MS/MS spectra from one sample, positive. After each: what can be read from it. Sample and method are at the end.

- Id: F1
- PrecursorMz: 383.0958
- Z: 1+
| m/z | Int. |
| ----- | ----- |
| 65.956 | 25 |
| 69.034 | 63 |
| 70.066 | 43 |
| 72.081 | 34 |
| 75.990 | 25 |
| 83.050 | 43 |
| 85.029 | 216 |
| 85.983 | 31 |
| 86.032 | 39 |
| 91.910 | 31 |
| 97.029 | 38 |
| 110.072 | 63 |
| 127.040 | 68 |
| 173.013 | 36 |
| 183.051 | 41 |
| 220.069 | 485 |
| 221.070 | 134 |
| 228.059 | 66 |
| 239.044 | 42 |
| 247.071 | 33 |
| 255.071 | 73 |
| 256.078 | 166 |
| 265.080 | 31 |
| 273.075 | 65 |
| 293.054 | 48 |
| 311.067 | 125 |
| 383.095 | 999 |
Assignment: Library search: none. No formula scored well. Small ions: 127.040 C6H7O3+, 110.072 C5H8N3+, 97.029 C5H5O2+, 85.029 C4H5O2+, 83.050 C5H7O+, 72.081 C4H10N+, 70.066 C4H8N+, 69.034 C4H5O+. RT 17 s.

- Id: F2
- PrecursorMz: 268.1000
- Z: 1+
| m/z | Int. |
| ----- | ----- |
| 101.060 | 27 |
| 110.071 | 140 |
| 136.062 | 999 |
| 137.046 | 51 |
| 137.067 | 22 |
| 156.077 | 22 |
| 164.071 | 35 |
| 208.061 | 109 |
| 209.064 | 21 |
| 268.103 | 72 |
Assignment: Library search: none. No formula scored well. Small ions: 110.071 C5H8N3+. RT 22 s.

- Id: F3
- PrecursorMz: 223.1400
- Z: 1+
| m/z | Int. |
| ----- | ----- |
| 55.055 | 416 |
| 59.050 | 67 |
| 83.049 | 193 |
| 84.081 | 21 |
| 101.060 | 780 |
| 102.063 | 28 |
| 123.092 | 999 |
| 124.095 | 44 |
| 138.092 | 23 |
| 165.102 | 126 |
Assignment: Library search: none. Formula candidates: C7H19N4O4+, score 0.20. Small ions: 101.060 C5H9O2+, 83.049 C5H7O+. RT 30 s.

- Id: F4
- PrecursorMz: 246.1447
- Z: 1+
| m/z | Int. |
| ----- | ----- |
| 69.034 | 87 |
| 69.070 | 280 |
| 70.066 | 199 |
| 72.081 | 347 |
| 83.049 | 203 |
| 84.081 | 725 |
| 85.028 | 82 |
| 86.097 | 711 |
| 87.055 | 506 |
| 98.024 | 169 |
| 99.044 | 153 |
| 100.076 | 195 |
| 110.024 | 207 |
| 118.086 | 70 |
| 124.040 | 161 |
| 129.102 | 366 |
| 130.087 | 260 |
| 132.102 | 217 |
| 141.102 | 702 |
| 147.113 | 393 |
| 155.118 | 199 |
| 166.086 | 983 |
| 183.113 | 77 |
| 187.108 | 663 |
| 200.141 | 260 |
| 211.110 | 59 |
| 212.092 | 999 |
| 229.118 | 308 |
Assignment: Likely formula C10H19N3O4 ([M+H]+, ion C10H20N3O4+). Class: Carboxylic acids and derivatives. Estimated probability 0.95. RT 30 s.
Peaks: 229.118 = C10H17N2O4+ | 187.108 = C8H15N2O3+ | 183.113 = C9H15N2O2+ | 166.086 = C9H12NO2+ | 155.118 = C8H15N2O+ | 147.113 = C6H15N2O2+ | 141.102 = C7H13N2O+ | 132.102 = C6H14NO2+ | 130.087 = C6H12NO2+ | 129.102 = C6H13N2O+ | 124.040 = C6H6NO2+ | 118.086 = C5H12NO2+ | 110.024 = C5H4NO2+ | 100.076 = C5H10NO+ | 99.044 = C5H7O2+ | 98.024 = C4H4NO2+ | 87.055 = C3H7N2O+ | 86.097 = C5H12N+ | 85.028 = C4H5O2+ | 84.081 = C5H10N+ | 83.049 = C5H7O+ | 72.081 = C4H10N+ | 70.066 = C4H8N+ | 69.070 = C5H9+ | 69.034 = C4H5O+
Chance of each structure for C10H19N3O4 [M+H]+: Asparaginyl-Isoleucine, CCC(C)C(NC(=O)C(N)CC(N)=O)C(=O)O, p=18% | Asn-Leu, CC(C)CC(NC(=O)C(N)CC(N)=O)C(=O)O, p=4% | something else, p=78%

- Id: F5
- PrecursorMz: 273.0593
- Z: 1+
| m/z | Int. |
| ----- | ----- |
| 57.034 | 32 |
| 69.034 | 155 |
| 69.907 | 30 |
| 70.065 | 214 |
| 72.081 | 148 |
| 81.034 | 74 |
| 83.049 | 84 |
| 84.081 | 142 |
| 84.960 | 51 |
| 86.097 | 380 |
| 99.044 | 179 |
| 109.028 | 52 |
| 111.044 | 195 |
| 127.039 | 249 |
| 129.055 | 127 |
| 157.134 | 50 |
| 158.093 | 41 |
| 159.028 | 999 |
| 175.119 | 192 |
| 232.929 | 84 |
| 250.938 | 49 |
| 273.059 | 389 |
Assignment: Likely formula C10H10N4O4 ([M+Na]+, ion C10H10N4NaO4+). This scan alone may not settle the call. Estimated probability 0.74. RT 32 s.
Peaks: 273.059 = C10H10N4NaO4+ precursor | 159.028 = C5H4N4NaO+ | 129.055 = C6H9O3+ | 127.039 = C6H7O3+ | 111.044 = C6H7O2+ | 109.028 = C6H5O2+ | 99.044 = C5H7O2+ | 83.049 = C5H7O+ | 81.034 = C5H5O+ | 70.065 = C4H8N+ | 69.034 = C4H5O+
Chance of each structure for C10H10N4O4 [M+Na]+: O=c1[nH]cnc2c1ncn2C1OC(CO)C2OC21, p=7% | O=c1[nH]cnc2c1ncn2C1OC(CO)=CC1O, p=3% | something else, p=90%

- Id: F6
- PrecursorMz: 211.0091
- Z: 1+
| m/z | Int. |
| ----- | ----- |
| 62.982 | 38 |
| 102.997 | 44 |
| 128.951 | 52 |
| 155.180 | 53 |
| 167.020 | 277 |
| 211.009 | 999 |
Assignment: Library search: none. Formula candidates: C6H11O4S2+, score 0.15. Neutral losses: CO2 to 167.020. RT 41 s.

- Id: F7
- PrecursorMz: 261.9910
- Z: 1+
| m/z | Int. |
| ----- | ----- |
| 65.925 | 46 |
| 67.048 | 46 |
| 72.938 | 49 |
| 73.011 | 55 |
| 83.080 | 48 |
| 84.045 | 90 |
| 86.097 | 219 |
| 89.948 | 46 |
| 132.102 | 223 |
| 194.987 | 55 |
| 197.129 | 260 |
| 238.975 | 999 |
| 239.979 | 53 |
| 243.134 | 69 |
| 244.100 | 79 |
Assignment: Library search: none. No formula scored well. RT 41 s.

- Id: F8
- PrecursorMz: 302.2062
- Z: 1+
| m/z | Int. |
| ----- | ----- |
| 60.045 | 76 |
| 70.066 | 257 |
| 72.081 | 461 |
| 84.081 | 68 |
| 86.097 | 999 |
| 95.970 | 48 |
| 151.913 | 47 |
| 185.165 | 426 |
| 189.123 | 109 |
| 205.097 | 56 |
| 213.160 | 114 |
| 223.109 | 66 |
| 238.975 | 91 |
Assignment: [M+H]+ of C14H27N3O4; a weak lead is Ile-Val-Ala, CCC(C)C(N)C(=O)NC(C(=O)NC(C)C(=O)O)C(C)C or something close to it. Estimated probability 0.51. RT 43 s.
Peaks: 213.160 = C11H21N2O2+ | 189.123 = C8H17N2O3+ | 185.165 = C10H21N2O+ | 86.097 = C5H12N+ | 84.081 = C5H10N+ | 72.081 = C4H10N+ | 70.066 = C4H8N+ | 60.045 = C2H6NO+
Chance of each structure for C14H27N3O4 [M+H]+: Ile-Val-Ala, CCC(C)C(N)C(=O)NC(C(=O)NC(C)C(=O)O)C(C)C, p=24% | Val-Ile-Ala, CCC(C)C(NC(=O)C(N)C(C)C)C(=O)NC(C)C(=O)O, p=4% | Leu-Val-Ala, CC(C)CC(N)C(=O)NC(C(=O)NC(C)C(=O)O)C(C)C, p=3% | something else, p=69%

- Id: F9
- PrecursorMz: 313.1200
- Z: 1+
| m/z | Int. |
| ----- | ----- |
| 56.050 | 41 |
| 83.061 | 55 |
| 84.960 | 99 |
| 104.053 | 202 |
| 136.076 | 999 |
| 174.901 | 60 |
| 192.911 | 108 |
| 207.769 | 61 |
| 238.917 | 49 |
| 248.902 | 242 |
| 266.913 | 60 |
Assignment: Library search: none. No formula scored well. Small ions: 136.076 C8H10NO+, 83.061 C4H7N2+. Possible markers: 136.076 (tyrosine immonium). RT 48 s.

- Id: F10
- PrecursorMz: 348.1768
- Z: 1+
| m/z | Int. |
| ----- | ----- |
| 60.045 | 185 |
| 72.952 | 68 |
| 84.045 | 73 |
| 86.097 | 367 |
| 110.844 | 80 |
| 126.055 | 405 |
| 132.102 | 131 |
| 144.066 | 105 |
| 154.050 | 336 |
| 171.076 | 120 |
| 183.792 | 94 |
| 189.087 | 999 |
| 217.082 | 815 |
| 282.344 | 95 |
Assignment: [M+H]+ of C14H25N3O7; a weak lead is Ser-Glu-Ile, CCC(C)C(NC(=O)C(CCC(=O)O)NC(=O)C(N)CO)C(=O)O or something close to it. Estimated probability 0.52. RT 51 s.
Peaks: 217.082 = C8H13N2O5+ | 189.087 = C7H13N2O4+ | 171.076 = C7H11N2O3+ | 154.050 = C7H8NO3+ | 144.066 = C6H10NO3+ | 132.102 = C6H14NO2+ | 126.055 = C6H8NO2+ | 86.097 = C5H12N+ | 84.045 = C4H6NO+ | 60.045 = C2H6NO+
Chance of each structure for C14H25N3O7 [M+H]+: Ser-Glu-Leu, CC(C)CC(NC(=O)C(CCC(=O)O)NC(=O)C(N)CO)C(=O)O, p=24% | Ser-Glu-Ile, CCC(C)C(NC(=O)C(CCC(=O)O)NC(=O)C(N)CO)C(=O)O, p=7% | something else, p=69%

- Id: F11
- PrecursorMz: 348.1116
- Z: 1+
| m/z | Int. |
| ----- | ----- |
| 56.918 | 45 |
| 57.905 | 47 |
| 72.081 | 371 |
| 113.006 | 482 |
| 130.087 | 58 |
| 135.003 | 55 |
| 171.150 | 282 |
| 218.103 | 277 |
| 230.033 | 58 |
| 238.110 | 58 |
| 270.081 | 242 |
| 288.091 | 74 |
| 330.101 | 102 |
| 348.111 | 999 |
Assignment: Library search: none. No formula scored well. Neutral losses: H2O to 330.101, C2H4O2 to 288.091. Small ions: 72.081 C4H10N+. RT 109 s.

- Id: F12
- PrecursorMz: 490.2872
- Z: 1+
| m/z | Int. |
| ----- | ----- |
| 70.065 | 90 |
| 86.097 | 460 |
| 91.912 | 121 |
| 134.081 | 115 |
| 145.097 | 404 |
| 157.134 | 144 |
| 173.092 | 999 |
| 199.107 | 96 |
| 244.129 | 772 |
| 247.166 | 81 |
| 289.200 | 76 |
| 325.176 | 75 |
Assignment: Likely formula C21H39N5O8 ([M+H]+, ion C21H40N5O8+). Estimated probability 0.83. RT 131 s.
Peaks: 325.176 = C16H25N2O5+ | 247.166 = C11H23N2O4+ | 244.129 = C10H18N3O4+ | 199.107 = C9H15N2O3+ | 173.092 = C7H13N2O3+ | 157.134 = C8H17N2O+ | 145.097 = C6H13N2O2+ | 134.081 = C5H12NO3+ | 86.097 = C5H12N+ | 70.065 = C4H8N+

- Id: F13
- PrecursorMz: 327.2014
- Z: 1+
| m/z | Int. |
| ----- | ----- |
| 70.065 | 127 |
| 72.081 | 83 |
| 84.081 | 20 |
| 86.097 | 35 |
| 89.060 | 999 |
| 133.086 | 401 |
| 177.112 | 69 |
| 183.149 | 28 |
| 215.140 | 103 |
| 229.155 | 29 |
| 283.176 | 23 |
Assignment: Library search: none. No formula scored well. Small ions: 133.086 C6H13O3+, 89.060 C4H9O2+, 72.081 C4H10N+, 70.065 C4H8N+. Possible markers: 133.086 (polyethylene glycol unit), 89.060 (polyethylene glycol unit). RT 133 s.

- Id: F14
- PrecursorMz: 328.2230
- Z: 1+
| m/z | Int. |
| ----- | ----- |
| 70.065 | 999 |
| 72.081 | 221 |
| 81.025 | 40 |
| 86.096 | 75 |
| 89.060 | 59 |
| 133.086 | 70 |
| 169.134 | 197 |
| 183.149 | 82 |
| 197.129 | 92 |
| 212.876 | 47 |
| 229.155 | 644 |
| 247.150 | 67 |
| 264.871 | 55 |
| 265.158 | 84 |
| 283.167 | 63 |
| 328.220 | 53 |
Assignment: [M+H]+ of C16H29N3O4; a weak lead is Diprotin B, CC(C)CC(NC(=O)C1CCCN1C(=O)C(N)C(C)C)C(=O)O or something close to it. Class: Carboxylic acids and derivatives. Estimated probability 0.52. RT 141 s.
Peaks: 328.220 = C16H30N3O4+ precursor | 283.167 = C14H23N2O4+ | 229.155 = C11H21N2O3+ | 197.129 = C10H17N2O2+ | 183.149 = C10H19N2O+ | 169.134 = C9H17N2O+ | 86.096 = C5H12N+ | 72.081 = C4H10N+ | 70.065 = C4H8N+
Chance of each structure for C16H29N3O4 [M+H]+: Diprotin B, CC(C)CC(NC(=O)C1CCCN1C(=O)C(N)C(C)C)C(=O)O, p=30% | CCC(C)C(NC(=O)C1CCCN1C(=O)C(N)C(C)C)C(=O)O, p=11% | something else, p=59%

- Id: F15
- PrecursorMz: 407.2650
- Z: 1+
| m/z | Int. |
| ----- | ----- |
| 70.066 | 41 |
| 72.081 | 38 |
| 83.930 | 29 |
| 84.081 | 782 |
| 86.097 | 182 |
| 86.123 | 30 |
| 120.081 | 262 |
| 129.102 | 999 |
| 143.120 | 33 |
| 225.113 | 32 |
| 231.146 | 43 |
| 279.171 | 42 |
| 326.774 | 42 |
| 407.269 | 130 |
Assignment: [M+H]+ of C21H34N4O4; a weak lead is Lys-Phe-Leu, CC(C)CC(NC(=O)C(Cc1ccccc1)NC(=O)C(N)CCCCN)C(=O)O or something close to it. Class: Polypeptides. Estimated probability 0.53. RT 143 s.
Peaks: 407.269 = C21H35N4O4+ precursor | 279.171 = C15H23N2O3+ | 231.146 = C9H19N4O3+ | 129.102 = C6H13N2O+ | 120.081 = C8H10N+ | 86.097 = C5H12N+ | 84.081 = C5H10N+ | 70.066 = C4H8N+
Chance of each structure for C21H34N4O4 [M+H]+: Lys-Phe-Leu, CC(C)CC(NC(=O)C(Cc1ccccc1)NC(=O)C(N)CCCCN)C(=O)O, p=8% | Lys-Phe-Ile, CCC(C)C(NC(=O)C(Cc1ccccc1)NC(=O)C(N)CCCCN)C(=O)O, p=5% | something else, p=87%

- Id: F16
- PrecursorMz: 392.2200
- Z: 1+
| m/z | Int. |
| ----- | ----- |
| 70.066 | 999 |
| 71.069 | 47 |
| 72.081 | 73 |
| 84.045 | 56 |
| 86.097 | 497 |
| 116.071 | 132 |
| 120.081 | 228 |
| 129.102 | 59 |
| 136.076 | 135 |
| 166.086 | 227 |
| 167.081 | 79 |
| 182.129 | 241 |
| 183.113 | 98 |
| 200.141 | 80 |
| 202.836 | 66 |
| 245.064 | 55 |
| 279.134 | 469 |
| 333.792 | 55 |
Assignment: Likely formula C20H29N3O5 ([M+H]+, ion C20H30N3O5+). Estimated probability 0.71. RT 144 s.
Peaks: 279.134 = C14H19N2O4+ | 200.141 = C9H18N3O2+ | 183.113 = C9H15N2O2+ | 182.129 = C9H16N3O+ | 167.081 = C8H11N2O2+ | 166.086 = C9H12NO2+ | 136.076 = C8H10NO+ | 129.102 = C6H13N2O+ | 120.081 = C8H10N+ | 116.071 = C5H10NO2+ | 86.097 = C5H12N+ | 84.045 = C4H6NO+ | 72.081 = C4H10N+ | 70.066 = C4H8N+

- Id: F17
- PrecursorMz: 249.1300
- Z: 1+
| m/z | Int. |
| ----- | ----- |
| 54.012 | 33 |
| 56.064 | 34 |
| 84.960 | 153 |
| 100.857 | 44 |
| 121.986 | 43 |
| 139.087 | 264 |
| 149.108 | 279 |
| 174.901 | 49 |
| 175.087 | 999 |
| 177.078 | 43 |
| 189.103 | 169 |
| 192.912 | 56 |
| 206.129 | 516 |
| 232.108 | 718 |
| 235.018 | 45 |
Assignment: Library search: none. No formula scored well. RT 145 s.

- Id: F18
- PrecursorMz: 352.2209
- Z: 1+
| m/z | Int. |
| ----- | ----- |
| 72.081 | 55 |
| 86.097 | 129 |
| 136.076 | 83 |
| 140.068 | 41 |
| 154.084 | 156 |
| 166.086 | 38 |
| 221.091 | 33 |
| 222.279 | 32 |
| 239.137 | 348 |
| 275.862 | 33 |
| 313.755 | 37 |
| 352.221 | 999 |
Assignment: Ion formula probably C16H31N3NaO4+. Estimated probability 0.69. RT 153 s.
Peaks: 352.221 = C16H31N3NaO4+ precursor | 239.137 = C10H20N2NaO3+ | 221.091 = C9H14N2NaO3+ | 166.086 = C9H12NO2+ | 154.084 = C6H13NNaO2+ | 136.076 = C8H10NO+ | 86.097 = C5H12N+ | 72.081 = C4H10N+

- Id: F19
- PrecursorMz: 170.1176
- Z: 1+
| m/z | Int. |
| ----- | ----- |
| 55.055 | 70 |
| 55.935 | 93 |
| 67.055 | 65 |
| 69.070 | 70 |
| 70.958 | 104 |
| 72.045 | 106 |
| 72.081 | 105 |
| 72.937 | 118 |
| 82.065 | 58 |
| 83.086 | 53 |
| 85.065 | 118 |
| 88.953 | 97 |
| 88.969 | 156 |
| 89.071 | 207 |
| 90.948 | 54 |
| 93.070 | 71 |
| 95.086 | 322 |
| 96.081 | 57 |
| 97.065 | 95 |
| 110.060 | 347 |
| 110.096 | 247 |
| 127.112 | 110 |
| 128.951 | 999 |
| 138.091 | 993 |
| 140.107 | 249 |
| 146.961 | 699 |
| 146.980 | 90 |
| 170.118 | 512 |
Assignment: Likely formula C9H15NO2 ([M+H]+, ion C9H16NO2+). Estimated probability 0.75. RT 154 s.
Peaks: 170.118 = C9H16NO2+ precursor | 140.107 = C8H14NO+ | 138.091 = C8H12NO+ | 127.112 = C8H15O+ | 110.096 = C7H12N+ | 110.060 = C6H8NO+ | 97.065 = C6H9O+ | 96.081 = C6H10N+ | 95.086 = C7H11+ | 93.070 = C7H9+ | 85.065 = C5H9O+ | 83.086 = C6H11+ | 82.065 = C5H8N+ | 72.081 = C4H10N+ | 72.045 = C3H6NO+ | 69.070 = C5H9+ | 67.055 = C5H7+ | 55.055 = C4H7+

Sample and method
Species: Rattus norvegicus
Mass spectrometer: Q Exactive
Preparation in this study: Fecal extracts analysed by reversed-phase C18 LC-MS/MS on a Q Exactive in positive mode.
Material: feces
Treatment: prebiotic diet
Setting: chronic disruption of rhythms
Dataset: ONR Primary - Rat - fecal
MassIVE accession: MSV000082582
